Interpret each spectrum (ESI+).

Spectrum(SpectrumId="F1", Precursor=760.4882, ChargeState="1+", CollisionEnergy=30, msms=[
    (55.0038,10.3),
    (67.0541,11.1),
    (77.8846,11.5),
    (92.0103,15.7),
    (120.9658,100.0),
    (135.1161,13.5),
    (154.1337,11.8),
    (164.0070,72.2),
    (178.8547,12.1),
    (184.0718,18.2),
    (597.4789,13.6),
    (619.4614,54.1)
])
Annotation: Ion formula C41H72NNaO8P+; adduct and structure open. Likely class: Glycerophospholipids. (p = 0.92). RT = 18.7 min.
Peaks:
- m/z 184.0718 C10H11NNaO+
- m/z 164.0070 C2H8NNaO4P+
- m/z 135.1161 C10H15+
- m/z 92.0103 C3H3NNaO+
- m/z 67.0541 C5H7+

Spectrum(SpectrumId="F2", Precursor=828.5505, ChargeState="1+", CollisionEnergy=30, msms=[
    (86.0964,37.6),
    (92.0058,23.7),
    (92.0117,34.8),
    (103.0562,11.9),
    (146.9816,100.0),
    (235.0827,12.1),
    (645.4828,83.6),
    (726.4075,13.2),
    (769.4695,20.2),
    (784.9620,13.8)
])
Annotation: Likely the lipid PC 38:6 (C46H80NO8P, [M+Na]+). This scan alone may not settle the call. (p = 0.83). RT = 18.7 min.
Peaks:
- m/z 235.0827 C12H13NO4+•
- m/z 146.9816 C2H5NaO4P+
- m/z 86.0964 C5H12N+

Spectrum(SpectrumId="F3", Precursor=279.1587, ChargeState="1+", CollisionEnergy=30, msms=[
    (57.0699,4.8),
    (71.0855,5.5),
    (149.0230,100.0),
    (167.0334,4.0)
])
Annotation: [M+H]+ of C16H22O4; best candidate, uncertain: MEHP, CCCCC(CC)COC(=O)c1ccccc1C(=O)O. (p = 0.67). RT = 18.7 min.
Peaks:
- m/z 167.0334 C8H7O4+ loss of C8H16
- m/z 149.0230 C8H5O3+ loss of C8H18O
- m/z 71.0855 C5H11+
- m/z 57.0699 C4H9+
Ranked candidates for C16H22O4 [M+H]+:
- MEHP, CCCCC(CC)COC(=O)c1ccccc1C(=O)O, p=0.67
- Octyl hydrogen phthalate, CCCCCCCCOC(=O)c1ccccc1C(=O)O, p=0.04
- not listed, p=0.29

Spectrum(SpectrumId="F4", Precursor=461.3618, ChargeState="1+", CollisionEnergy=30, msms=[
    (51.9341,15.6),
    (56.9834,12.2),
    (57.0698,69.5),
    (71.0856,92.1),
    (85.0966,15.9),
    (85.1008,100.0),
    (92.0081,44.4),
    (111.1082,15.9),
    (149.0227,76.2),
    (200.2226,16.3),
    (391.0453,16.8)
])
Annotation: Ion C29H49O4+, likely [M+H]+ of C29H48O4; structure open. Likely class: Benzene and substituted derivatives. (p = 0.84). RT = 18.7 min.
Peaks:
- m/z 149.0227 C8H5O3+
- m/z 85.1008 C6H13+
- m/z 71.0856 C5H11+
- m/z 57.0698 C4H9+
Ranked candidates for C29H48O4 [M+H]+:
- CC(C)CCCCCCCCCCOC(=O)c1ccccc1C(=O)OCCCCCC(C)C, p=0.08
- CC(C)CCCCCCCCOC(=O)c1ccccc1C(=O)OCCCCCCCC(C)C, p=0.06
- 1-O-decyl 2-O-undecyl benzene-1,2-dicarboxylate, CCCCCCCCCCCOC(=O)c1ccccc1C(=O)OCCCCCCCCCC, p=0.04
- not listed, p=0.82

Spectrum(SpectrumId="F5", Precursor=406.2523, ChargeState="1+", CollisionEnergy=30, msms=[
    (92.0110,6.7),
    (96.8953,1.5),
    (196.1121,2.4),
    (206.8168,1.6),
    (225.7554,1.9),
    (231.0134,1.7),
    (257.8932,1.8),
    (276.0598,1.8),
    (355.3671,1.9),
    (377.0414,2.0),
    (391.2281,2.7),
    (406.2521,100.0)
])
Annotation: Best ion formula, uncertain: C30H32N+. This scan alone may not settle the call. RT = 18.6 min

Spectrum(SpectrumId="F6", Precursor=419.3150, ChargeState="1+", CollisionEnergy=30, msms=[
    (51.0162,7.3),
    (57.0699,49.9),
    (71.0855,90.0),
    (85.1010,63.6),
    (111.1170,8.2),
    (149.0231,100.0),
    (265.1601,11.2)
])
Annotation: Ion C26H43O4+, likely [M+H]+ of C26H42O4; structure open. Likely class: Benzene and substituted derivatives. (p = 0.97). RT = 18.7 min.
Peaks:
- m/z 149.0231 C8H5O3+
- m/z 111.1170 C8H15+
- m/z 85.1010 C6H13+
- m/z 71.0855 C5H11+
- m/z 57.0699 C4H9+
Ranked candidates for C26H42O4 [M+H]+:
- Diisononyl phthalate, CC(C)CCCCCCOC(=O)c1ccccc1C(=O)OCCCCCCC(C)C, p=0.30
- Bis(3,5,5-trimethylhexyl) phthalate, CC(CCOC(=O)c1ccccc1C(=O)OCCC(C)CC(C)(C)C)CC(C)(C)C, p=0.05
- bis(2,4-dimethylheptyl) benzene-1,2-dicarboxylate, CCCC(C)CC(C)COC(=O)c1ccccc1C(=O)OCC(C)CC(C)CCC, p=0.03
- not listed, p=0.62

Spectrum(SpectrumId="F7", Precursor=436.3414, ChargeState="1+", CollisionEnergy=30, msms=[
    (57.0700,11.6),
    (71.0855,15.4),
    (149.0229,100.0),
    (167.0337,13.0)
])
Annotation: Ion C26H46NO4+, likely [M+NH4]+ of C26H42O4; structure open. (p = 0.93). RT = 18.6 min.
Peaks:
- m/z 167.0337 C8H7O4+
- m/z 149.0229 C8H5O3+
- m/z 71.0855 C5H11+
- m/z 57.0700 C4H9+
Ranked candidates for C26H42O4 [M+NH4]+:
- Dinonyl phthalate, CCCCCCCCCOC(=O)c1ccccc1C(=O)OCCCCCCCCC, p=0.11
- Octyl decyl phthalate, CCCCCCCCCCOC(=O)c1ccccc1C(=O)OCCCCCCCC, p=0.05
- 1-O-heptyl 2-O-undecyl benzene-1,2-dicarboxylate, CCCCCCCCCCCOC(=O)c1ccccc1C(=O)OCCCCCCC, p=0.04
- bis(2-ethylheptyl) benzene-1,2-dicarboxylate, CCCCCC(CC)COC(=O)c1ccccc1C(=O)OCC(CC)CCCCC, p=0.03
- not listed, p=0.77

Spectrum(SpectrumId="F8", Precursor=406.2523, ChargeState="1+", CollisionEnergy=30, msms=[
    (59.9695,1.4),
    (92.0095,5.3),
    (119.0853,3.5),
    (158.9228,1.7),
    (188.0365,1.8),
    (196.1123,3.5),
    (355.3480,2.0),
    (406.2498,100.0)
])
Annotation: Best ion formula, uncertain: C30H32N+. This scan alone may not settle the call. RT = 18.7 min

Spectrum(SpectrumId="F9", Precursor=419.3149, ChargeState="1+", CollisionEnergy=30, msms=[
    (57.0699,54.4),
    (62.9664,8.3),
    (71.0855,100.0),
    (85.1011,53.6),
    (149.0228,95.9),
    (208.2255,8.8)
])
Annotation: Ion C26H43O4+, likely [M+H]+ of C26H42O4; structure open. Likely class: Benzene and substituted derivatives. (p = 0.98). RT = 18.6 min.
Peaks:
- m/z 149.0228 C8H5O3+
- m/z 85.1011 C6H13+
- m/z 71.0855 C5H11+
- m/z 57.0699 C4H9+
Ranked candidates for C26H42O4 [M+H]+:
- Diisononyl phthalate, CC(C)CCCCCCOC(=O)c1ccccc1C(=O)OCCCCCCC(C)C, p=0.30
- Bis(3,5,5-trimethylhexyl) phthalate, CC(CCOC(=O)c1ccccc1C(=O)OCCC(C)CC(C)(C)C)CC(C)(C)C, p=0.05
- bis(2,4-dimethylheptyl) benzene-1,2-dicarboxylate, CCCC(C)CC(C)COC(=O)c1ccccc1C(=O)OCC(C)CC(C)CCC, p=0.03
- not listed, p=0.62

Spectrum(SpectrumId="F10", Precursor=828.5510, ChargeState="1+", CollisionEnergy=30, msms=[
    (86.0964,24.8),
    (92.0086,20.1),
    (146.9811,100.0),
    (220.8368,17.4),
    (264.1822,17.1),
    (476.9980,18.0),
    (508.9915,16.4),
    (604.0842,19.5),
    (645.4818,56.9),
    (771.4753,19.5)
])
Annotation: Likely the lipid PC 38:6 (C46H80NO8P, [M+Na]+). This scan alone may not settle the call. (p = 0.83). RT = 18.6 min.
Peaks:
- m/z 146.9811 C2H5NaO4P+
- m/z 86.0964 C5H12N+

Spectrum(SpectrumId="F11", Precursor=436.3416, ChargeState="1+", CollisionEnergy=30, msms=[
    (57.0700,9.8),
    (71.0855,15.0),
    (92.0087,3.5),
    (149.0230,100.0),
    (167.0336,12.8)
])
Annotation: Ion C26H46NO4+, likely [M+NH4]+ of C26H42O4; structure open. Likely class: Benzene and substituted derivatives. (p = 0.93). RT = 18.7 min.
Peaks:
- m/z 167.0336 C8H7O4+
- m/z 149.0230 C8H5O3+
- m/z 71.0855 C5H11+
- m/z 57.0700 C4H9+
Ranked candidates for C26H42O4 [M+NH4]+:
- Dinonyl phthalate, CCCCCCCCCOC(=O)c1ccccc1C(=O)OCCCCCCCCC, p=0.11
- Octyl decyl phthalate, CCCCCCCCCCOC(=O)c1ccccc1C(=O)OCCCCCCCC, p=0.05
- 1-O-heptyl 2-O-undecyl benzene-1,2-dicarboxylate, CCCCCCCCCCCOC(=O)c1ccccc1C(=O)OCCCCCCC, p=0.04
- bis(2-ethylheptyl) benzene-1,2-dicarboxylate, CCCCCC(CC)COC(=O)c1ccccc1C(=O)OCC(CC)CCCCC, p=0.03
- not listed, p=0.77

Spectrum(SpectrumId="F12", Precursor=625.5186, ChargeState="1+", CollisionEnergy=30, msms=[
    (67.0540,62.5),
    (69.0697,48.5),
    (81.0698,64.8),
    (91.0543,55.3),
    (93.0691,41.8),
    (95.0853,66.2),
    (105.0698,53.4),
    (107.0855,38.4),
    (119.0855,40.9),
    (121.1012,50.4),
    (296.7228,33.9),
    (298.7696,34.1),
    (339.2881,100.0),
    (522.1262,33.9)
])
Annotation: Ion C41H69O4+, likely [M+H-H2O]+ of C41H70O5; structure open. (p = 0.86). RT = 18.8 min.
Peaks:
- m/z 339.2881 C21H39O3+
- m/z 121.1012 C9H13+
- m/z 119.0855 C9H11+
- m/z 107.0855 C8H11+
- m/z 105.0698 C8H9+
- m/z 95.0853 C7H11+
- m/z 93.0691 C7H9+
- m/z 91.0543 C7H7+
- m/z 81.0698 C6H9+
- m/z 69.0697 C5H9+
- m/z 67.0540 C5H7+

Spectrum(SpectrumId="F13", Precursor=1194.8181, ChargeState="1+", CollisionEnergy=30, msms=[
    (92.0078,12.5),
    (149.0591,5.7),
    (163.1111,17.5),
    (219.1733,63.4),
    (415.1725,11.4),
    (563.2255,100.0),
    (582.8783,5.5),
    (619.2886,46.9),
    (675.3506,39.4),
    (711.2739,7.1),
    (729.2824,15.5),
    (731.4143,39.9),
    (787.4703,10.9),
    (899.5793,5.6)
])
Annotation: Best ion formula, uncertain: C73H112NO12+. RT = 18.7 min

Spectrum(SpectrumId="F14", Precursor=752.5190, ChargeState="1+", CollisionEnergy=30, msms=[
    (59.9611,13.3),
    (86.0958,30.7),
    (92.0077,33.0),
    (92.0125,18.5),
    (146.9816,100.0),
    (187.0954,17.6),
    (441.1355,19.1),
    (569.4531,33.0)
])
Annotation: Ion C40H76NNaO8P+, likely [M+Na]+ of C40H76NO8P; structure open. Likely class: Glycerophospholipids. (p = 0.85). RT = 18.6 min.
Peaks:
- m/z 187.0954 C9H15O4+
- m/z 146.9816 C2H5NaO4P+
- m/z 86.0958 C5H12N+

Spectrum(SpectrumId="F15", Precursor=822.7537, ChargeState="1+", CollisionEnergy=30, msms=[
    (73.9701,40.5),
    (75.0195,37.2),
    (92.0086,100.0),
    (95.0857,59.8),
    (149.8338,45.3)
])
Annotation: Best ion formula, uncertain: C51H100NO6+. Much of the strong signal is not assigned to this ion. RT = 18.7 min

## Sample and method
Organism: Mus musculus
Acquired on: Thermo Q Exactive Orbitrap
Dose: 100 uM
Strain: 3T3-L1
Genotype: Bckdha knockout
Time: 96 h
Treatment: iso-FA 16:0[D7] tracer
Cobalamin: 500 nM
Material: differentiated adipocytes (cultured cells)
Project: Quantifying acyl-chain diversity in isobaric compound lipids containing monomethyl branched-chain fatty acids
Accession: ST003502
